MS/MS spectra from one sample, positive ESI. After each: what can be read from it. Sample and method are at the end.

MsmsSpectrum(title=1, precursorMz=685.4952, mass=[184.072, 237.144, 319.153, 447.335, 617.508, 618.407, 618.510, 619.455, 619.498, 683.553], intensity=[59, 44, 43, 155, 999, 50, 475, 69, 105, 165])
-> Likely siloxane background ion. A better scan would help confirm this. tR 10.4 min.

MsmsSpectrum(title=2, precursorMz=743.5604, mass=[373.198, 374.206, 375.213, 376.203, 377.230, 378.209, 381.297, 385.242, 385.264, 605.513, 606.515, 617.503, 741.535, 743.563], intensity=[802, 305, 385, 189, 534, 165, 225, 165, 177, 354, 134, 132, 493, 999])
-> No annotation. tR 10.5 min.

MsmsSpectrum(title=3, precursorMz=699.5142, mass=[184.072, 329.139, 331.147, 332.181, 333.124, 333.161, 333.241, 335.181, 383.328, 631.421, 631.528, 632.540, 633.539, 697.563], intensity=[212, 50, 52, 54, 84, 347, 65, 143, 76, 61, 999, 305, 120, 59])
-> Likely inorganic or metal-containing ion. A better scan would help confirm this. tR 10.5 min.

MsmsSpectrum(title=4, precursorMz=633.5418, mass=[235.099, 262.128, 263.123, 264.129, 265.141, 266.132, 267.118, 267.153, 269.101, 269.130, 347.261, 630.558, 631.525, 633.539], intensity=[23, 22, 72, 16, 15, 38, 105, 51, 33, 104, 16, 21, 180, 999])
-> Best ion formula, uncertain: C40H73O5+. This ion alone may not settle the call. tR 10.6 min.

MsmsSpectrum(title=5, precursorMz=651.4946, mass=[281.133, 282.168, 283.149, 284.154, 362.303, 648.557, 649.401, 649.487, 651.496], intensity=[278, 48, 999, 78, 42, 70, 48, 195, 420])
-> Tentative formulas, best first: C34H71N2O7S+, score 0.08. tR 10.7 min.

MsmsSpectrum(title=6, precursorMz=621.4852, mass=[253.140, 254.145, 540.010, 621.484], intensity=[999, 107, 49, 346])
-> [M+Na]+ of C39H66O4; a weak lead is CC(C)CCCC(C)C1CCC2C3CC=C4CC(OC(=O)CCCCCCCCCCC(=O)O)CCC4(C)C3CCC12C or something close to it. tR 10.8 min.
Peaks:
  253.140 C12H22NaO4+
  621.484 precursor
Chance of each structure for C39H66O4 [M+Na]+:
  CC(C)CCCC(C)C1CCC2C3CC=C4CC(OC(=O)CCCCCCCCCCC(=O)O)CCC4(C)C3CCC12C 32%
  CCOC(=O)CCCCCCCCC(=O)OC1CCC2(C)C(=CCC3C2CCC2(C)C(C(C)CCCC(C)C)CCC32)C1 18%
  CCC1CC(C)OC(CCCCC(=O)OC2CCC3(C)C(=CCC4C3CCC3(C)C(C(C)CCCC(C)C)CCC43)C2)O1 7%
  something else 43%

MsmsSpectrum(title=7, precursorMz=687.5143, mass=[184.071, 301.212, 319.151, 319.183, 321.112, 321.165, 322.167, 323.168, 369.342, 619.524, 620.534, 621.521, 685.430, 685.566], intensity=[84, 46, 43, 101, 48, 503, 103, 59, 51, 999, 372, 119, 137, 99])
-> Likely inorganic or metal-containing ion. A better scan would help confirm this. tR 10.9 min.

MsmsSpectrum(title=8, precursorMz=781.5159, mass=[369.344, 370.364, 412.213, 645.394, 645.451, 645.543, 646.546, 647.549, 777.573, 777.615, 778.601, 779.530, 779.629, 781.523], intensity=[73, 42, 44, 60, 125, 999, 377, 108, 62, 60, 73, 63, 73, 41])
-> Best ion formula, uncertain: C42H79KO8P+. This ion alone may not settle the call. tR 10.9 min.
Peaks:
  645.394 C32H63KO8P+

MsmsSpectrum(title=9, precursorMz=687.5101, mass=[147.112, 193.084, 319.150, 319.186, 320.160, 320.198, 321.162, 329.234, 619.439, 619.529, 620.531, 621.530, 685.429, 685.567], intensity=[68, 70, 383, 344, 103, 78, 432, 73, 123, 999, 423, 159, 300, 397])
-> Likely inorganic or metal-containing ion. A better scan would help confirm this. tR 11.0 min.

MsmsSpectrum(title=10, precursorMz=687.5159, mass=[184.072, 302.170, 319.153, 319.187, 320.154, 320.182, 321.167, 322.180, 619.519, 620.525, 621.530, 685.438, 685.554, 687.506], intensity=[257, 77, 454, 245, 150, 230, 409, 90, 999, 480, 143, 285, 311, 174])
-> Likely inorganic or metal-containing ion. A better scan would help confirm this. tR 11.0 min.

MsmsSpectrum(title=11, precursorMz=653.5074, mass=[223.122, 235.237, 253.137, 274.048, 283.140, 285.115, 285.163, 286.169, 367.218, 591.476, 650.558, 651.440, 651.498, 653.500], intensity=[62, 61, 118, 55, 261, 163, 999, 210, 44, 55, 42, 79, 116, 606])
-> Tentative formulas, best first: C37H69N2O7+, score 0.18. tR 11.0 min.

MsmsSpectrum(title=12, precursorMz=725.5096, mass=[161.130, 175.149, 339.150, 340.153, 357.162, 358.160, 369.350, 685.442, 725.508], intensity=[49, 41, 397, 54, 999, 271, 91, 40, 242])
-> Best ion formula, uncertain: C41H74O8P+. This ion alone may not settle the call. tR 11.1 min.
Peaks:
  175.149 C13H19+
  369.350 C27H45+
  725.508 precursor

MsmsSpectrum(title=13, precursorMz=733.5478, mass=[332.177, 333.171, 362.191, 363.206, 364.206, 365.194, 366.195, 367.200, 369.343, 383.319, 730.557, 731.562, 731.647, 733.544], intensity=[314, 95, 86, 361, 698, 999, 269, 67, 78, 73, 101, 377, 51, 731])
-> Best ion formula, uncertain: C39H78N2O8P+. This ion alone may not settle the call. tR 11.2 min.

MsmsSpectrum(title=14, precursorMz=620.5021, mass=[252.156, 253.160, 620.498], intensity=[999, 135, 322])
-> Tentative formulas, best first: C34H70NO8+, score 0.11. tR 11.2 min.

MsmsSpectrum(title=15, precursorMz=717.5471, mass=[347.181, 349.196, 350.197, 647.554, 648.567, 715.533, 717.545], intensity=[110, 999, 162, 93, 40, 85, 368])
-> Best ion formula, uncertain: C45H74NaO5+. tR 11.4 min.

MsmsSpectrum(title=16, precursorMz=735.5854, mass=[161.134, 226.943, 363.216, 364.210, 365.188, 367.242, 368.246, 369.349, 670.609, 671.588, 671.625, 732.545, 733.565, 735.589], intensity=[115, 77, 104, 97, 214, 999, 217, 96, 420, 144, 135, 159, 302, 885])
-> Best ion formula, uncertain: C46H80NaO5+. A better scan would help confirm this. tR 11.4 min.

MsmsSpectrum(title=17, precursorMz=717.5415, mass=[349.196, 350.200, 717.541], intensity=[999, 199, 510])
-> Best ion formula, uncertain: C45H74NaO5+. tR 11.5 min.

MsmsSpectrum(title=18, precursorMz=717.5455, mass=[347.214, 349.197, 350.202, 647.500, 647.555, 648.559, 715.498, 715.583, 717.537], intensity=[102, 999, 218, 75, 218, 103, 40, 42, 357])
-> Likely formula C45H74O5 ([M+Na]+, ion C45H74NaO5+). Class: Steroids and steroid derivatives. tR 11.7 min.
Chance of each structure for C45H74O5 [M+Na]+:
  CCCCCC(O)C=CC1C(O)CC(O)C1CC=CCC(=O)OC1CCC2(C)C(=CCC3C2CCC2(C)C(C(C)CCCC(C)C)CCC32)C1 43%
  something else 57%

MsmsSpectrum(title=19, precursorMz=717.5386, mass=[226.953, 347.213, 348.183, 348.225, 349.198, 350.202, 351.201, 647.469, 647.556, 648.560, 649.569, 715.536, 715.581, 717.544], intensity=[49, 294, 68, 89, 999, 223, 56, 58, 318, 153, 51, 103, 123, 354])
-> Best ion formula, uncertain: C45H74NaO5+. A better scan would help confirm this. tR 11.8 min.

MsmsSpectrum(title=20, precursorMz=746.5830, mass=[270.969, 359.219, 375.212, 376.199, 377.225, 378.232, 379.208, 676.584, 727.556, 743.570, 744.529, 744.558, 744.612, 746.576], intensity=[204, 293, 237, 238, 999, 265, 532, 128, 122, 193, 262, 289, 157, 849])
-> Tentative formulas, best first: C41H80NO10+, score 0.18. tR 11.8 min.

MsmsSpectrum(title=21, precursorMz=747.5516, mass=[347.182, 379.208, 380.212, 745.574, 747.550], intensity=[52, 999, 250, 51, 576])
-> Tentative formulas, best first: C41H80O9P+, score 0.20. tR 11.9 min.

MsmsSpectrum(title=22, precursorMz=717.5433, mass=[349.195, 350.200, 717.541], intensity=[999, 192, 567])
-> Best ion formula, uncertain: C45H74NaO5+. tR 12.0 min.

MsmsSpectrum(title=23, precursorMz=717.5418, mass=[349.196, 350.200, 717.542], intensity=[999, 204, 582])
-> Best ion formula, uncertain: C45H74NaO5+. tR 12.0 min.

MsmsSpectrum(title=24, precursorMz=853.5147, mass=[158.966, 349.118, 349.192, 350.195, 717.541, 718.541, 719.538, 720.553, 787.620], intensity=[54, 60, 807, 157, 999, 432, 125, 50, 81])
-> Best ion formula, uncertain: C48H79KO8P+. This ion alone may not settle the call. tR 12.0 min.

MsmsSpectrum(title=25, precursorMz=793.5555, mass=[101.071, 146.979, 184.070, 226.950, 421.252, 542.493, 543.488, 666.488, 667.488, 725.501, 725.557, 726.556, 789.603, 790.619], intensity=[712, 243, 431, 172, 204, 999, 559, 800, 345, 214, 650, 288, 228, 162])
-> Best ion formula, uncertain: C45H79NO8P+. The selected precursor is its M+1 isotope peak. tR 12.2 min.

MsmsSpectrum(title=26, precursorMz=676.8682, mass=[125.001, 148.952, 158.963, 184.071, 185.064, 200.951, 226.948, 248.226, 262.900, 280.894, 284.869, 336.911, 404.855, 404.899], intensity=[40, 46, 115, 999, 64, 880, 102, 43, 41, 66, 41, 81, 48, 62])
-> Likely inorganic or metal-containing ion. tR 12.3 min.

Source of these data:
Source given for the study: animalia
Acquired on: maXis
Preparation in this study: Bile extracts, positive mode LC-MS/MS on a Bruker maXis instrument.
Material: bile
Method: positive mode LC-MS/MS, maXis
Title: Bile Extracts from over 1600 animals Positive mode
Tags: Bile Acids, Animals, Bile Salts
